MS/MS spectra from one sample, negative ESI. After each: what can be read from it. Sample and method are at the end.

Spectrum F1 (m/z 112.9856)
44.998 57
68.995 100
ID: Likely Trifluoroacetic acid, O=C(O)C(F)(F)F (C2HF3O2, [M-H]-). Likely class: Carboxylic acids and derivatives. Estimated probability 0.81. It comes off at 9.5 min. CE 35.
Chance of each structure for C2HF3O2 [M-H]-: Trifluoroacetic acid, O=C(O)C(F)(F)F (0.81) | not listed (0.19)
Assigned peaks: 68.995 CF3- (loss of CO2)

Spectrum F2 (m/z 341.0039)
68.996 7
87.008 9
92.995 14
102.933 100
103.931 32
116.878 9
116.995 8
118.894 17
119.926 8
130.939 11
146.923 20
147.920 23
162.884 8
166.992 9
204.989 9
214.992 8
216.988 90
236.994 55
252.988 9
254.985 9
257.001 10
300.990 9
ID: Probably not a sample metabolite as such: nickel adduct ion, NiC10H11N4O6-. Estimated probability 0.56. It comes off at 9.5 min. CE 35.

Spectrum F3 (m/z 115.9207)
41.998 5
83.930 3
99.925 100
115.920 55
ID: Reads as inorganic or metal-containing ion. This scan alone may not settle the call. Estimated probability 0.78. It comes off at 9.5 min. CE 35.

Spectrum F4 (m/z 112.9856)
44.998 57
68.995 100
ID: Likely Trifluoroacetic acid, O=C(O)C(F)(F)F (C2HF3O2, [M-H]-). Likely class: Carboxylic acids and derivatives. Estimated probability 0.81. It comes off at 9.5 min. CE 35.
Chance of each structure for C2HF3O2 [M-H]-: Trifluoroacetic acid, O=C(O)C(F)(F)F (0.81) | not listed (0.19)
Assigned peaks: 68.995 CF3- (loss of CO2)

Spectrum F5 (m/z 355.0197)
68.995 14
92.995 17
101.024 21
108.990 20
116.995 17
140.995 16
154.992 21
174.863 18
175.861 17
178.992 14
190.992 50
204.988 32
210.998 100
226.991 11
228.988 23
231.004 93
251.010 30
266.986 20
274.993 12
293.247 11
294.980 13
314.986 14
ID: No formula scored well. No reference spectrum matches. The spectrum may be mixed. It comes off at 9.5 min. CE 35.

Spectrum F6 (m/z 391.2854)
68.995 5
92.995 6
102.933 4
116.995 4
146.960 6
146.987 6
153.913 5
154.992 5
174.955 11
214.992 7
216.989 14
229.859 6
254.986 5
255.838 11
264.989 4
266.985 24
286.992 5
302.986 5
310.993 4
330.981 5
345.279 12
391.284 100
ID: Tentative composition C24H39O4-. The spectrum may be mixed. It comes off at 9.5 min. CE 35.

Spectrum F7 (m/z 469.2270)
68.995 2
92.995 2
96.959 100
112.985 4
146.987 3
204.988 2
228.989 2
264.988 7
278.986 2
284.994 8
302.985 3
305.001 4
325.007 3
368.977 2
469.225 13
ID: Tentative composition C24H37O7S-. Estimated probability 0.51. The spectrum may be mixed. It comes off at 9.5 min. CE 35.
Assigned peaks: 96.959 HO4S- | 469.225 precursor

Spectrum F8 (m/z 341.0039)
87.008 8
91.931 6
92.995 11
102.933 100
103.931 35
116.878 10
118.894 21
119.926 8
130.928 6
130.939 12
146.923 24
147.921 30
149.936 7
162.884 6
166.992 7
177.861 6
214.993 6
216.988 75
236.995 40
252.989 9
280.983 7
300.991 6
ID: Probably not a sample metabolite as such: nickel adduct ion, NiC10H11N4O6-. Estimated probability 0.56. It comes off at 9.5 min. CE 35.

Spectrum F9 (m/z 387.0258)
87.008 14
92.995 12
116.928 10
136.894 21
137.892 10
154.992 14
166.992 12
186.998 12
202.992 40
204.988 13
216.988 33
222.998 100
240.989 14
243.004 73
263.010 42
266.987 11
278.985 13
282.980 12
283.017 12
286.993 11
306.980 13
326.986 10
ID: No formula scored well. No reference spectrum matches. It comes off at 9.5 min. CE 35.

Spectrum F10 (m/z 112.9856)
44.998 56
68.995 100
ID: Likely Trifluoroacetic acid, O=C(O)C(F)(F)F (C2HF3O2, [M-H]-). Likely class: Carboxylic acids and derivatives. Estimated probability 0.81. It comes off at 9.6 min. CE 35.
Chance of each structure for C2HF3O2 [M-H]-: Trifluoroacetic acid, O=C(O)C(F)(F)F (0.81) | not listed (0.19)
Assigned peaks: 68.995 CF3- (loss of CO2)

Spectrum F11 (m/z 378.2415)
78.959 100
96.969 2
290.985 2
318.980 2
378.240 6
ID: Likely the lipid SPBP 18:1;O2 (C18H38NO5P, [M-H]-). Estimated probability 0.76. It comes off at 9.6 min. CE 35.
Assigned peaks: 78.959 O3P- | 378.240 precursor

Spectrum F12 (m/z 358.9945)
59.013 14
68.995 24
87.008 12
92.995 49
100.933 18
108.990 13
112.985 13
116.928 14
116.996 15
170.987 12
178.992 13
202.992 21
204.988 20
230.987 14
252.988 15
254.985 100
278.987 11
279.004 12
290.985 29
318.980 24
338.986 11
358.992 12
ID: Reads as metal adduct ion. This scan alone may not settle the call. Estimated probability 0.76. It comes off at 9.6 min. CE 35.

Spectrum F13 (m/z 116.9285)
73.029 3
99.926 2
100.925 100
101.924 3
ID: Reads as inorganic or metal-containing ion. Estimated probability 0.80. It comes off at 9.6 min. CE 35.

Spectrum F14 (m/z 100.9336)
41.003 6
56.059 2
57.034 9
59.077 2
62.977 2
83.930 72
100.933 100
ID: No formula scored well. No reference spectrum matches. It comes off at 9.6 min. CE 35.

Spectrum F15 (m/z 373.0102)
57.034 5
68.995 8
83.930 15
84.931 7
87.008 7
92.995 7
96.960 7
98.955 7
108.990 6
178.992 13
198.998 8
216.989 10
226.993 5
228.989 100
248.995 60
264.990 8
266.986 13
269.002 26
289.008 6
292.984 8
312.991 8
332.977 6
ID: Tentative formulas, best first: C16H9ClF3O5-, score 0.19. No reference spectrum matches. It comes off at 9.6 min. CE 35.

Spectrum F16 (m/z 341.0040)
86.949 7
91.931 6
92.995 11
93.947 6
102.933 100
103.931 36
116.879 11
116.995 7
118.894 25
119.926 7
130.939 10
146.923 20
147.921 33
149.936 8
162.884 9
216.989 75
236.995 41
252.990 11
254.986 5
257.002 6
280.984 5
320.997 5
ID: Probably not a sample metabolite as such: nickel adduct ion, NiC10H11N4O6-. Estimated probability 0.56. It comes off at 9.6 min. CE 35.

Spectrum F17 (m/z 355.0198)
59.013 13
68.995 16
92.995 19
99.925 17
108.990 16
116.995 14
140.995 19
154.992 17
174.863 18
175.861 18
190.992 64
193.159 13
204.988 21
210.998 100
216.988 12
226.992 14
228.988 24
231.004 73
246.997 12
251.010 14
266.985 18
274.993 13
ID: No formula scored well. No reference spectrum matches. The spectrum may be mixed. It comes off at 9.6 min. CE 35.

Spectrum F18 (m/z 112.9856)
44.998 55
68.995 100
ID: Likely Trifluoroacetic acid, O=C(O)C(F)(F)F (C2HF3O2, [M-H]-). Likely class: Carboxylic acids and derivatives. Estimated probability 0.81. It comes off at 9.6 min. CE 35.
Chance of each structure for C2HF3O2 [M-H]-: Trifluoroacetic acid, O=C(O)C(F)(F)F (0.81) | not listed (0.19)
Assigned peaks: 68.995 CF3- (loss of CO2)

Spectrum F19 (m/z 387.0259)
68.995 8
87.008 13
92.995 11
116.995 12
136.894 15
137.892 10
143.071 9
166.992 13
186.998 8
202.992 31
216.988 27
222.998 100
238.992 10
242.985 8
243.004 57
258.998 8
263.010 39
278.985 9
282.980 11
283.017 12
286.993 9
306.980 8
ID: No formula scored well. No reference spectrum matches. It comes off at 9.6 min. CE 35.

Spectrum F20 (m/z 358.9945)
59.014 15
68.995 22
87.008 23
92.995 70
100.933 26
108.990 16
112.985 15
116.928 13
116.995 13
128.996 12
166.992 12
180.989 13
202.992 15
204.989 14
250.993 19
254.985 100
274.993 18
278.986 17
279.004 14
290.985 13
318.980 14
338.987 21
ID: Reads as metal adduct ion. This scan alone may not settle the call. Estimated probability 0.76. It comes off at 9.6 min. CE 35.

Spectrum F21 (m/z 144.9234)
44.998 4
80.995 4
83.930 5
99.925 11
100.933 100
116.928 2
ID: Reads as inorganic or metal-containing ion. Estimated probability 0.80. It comes off at 9.6 min. CE 35.

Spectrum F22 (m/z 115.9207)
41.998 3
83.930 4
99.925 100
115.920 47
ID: Reads as inorganic or metal-containing ion. This scan alone may not settle the call. Estimated probability 0.78. It comes off at 9.6 min. CE 35.

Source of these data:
Sample origin: Homo sapiens
Mass spectrometer: Thermo Orbitrap Fusion Lumos Tribrid
Study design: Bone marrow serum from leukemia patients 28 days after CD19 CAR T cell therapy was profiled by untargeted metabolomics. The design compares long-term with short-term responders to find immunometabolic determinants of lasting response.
Sample: method: reversed-phase negative; material: bone marrow serum; clinical group: leukemia, long-term responder to CD19 CAR T therapy; treatment: CD19 CAR T cell therapy; time: day 28 after CAR T infusion
Study: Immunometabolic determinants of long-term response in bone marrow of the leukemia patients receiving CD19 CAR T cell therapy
